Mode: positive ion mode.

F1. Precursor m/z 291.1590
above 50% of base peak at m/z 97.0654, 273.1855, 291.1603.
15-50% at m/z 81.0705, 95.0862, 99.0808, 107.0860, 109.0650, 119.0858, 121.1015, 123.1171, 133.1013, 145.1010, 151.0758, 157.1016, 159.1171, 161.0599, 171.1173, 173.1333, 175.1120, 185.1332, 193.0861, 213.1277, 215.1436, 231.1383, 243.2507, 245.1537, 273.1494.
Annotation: Neutral losses: H2O to 273.1494, CH2O2 to 245.1537, C2H4O2 to 231.1383, C5H8O4 to 159.1171. The ion is C17H23O4+. Confidence 1.00. RT 8.9 min.

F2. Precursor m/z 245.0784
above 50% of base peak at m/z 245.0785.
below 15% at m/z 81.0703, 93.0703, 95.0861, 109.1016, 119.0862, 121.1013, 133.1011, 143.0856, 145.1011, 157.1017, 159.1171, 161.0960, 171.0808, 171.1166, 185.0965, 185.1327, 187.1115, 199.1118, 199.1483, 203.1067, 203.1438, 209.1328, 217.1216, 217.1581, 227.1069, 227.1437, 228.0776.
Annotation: Best ion formula, uncertain: C12H14NaO4+. RT 8.9 min.

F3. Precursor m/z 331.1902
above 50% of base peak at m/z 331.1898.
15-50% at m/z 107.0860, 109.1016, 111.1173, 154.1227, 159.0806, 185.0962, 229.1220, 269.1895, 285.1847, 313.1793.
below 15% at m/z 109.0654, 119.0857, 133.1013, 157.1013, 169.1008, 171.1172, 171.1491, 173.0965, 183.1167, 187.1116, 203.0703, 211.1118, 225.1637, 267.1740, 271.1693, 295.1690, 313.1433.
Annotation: Neutral losses: 2 H2O to 295.1690, CH2O2 to 285.1847, C2H4O2 to 271.1693, CH2O2 + H2O to 267.1740. The ion is C20H27O4+. Confidence 1.00. RT 9.0 min.

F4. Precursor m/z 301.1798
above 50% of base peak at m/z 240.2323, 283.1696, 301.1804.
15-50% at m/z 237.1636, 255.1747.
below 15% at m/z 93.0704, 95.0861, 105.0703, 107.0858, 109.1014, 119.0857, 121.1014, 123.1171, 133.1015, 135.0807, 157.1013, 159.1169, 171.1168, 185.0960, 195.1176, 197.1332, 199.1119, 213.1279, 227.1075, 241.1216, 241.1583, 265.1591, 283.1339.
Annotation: Neutral losses: H2O to 283.1696, 2 H2O to 265.1591, CH2O2 to 255.1747, CH2O2 + H2O to 237.1636. The ion is C19H25O3+. Confidence 1.00. RT 9.1 min.

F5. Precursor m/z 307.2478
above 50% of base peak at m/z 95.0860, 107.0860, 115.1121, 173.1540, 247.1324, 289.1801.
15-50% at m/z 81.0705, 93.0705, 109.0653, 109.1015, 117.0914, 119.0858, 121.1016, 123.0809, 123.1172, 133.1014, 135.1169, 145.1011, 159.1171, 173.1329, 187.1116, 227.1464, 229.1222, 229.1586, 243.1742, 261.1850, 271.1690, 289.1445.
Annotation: C16H35O5+; most likely C16H34O5 as [M+H]+. No structure assigned. Class: Organooxygen compounds. Confidence 0.96. RT 9.1 min.
Possible structures for C16H34O5 [M+H]+ (probability): CCCCOCC(C)OCC(C)OCC(C)OCC(C)O: 9%; 2-[2-[2-(2-butoxypropoxy)propoxy]propoxy]propan-1-ol, CCCCOC(C)COC(C)COC(C)COC(C)CO: 3%; other: 88%

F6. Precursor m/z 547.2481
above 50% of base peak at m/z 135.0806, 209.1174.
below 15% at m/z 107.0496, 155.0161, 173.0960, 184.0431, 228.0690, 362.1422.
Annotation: Low-mass fragments fit 135.0806 C9H11O+, 107.0496 C7H7O+. RT 9.2 min.

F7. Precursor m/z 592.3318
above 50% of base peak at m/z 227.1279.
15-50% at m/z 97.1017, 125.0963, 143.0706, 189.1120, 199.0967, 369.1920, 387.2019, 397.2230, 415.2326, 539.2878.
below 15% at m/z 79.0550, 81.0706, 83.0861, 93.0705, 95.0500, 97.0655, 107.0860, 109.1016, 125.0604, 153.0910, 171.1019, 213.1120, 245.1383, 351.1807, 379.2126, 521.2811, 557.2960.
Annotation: Neutral losses: H2O + NH3 to 557.2960. Best ion formula, uncertain: C28H50NO12+. RT 9.2 min.

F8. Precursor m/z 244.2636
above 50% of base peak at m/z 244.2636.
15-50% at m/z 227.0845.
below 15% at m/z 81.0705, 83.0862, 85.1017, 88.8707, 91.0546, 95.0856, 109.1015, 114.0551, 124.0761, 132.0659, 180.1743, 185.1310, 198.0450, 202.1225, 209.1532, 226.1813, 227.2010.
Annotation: Low-mass fragments fit 85.1017 C6H13+. RT 9.2 min.

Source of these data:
Source given for the study: environmental samples
Instrument: Q Exactive
Extract: solid-phase extraction, PPL cartridge
Setting: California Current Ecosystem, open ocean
Material: seawater dissolved organic matter
Project: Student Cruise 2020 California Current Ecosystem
Tags: DOM, Ocean, CCE
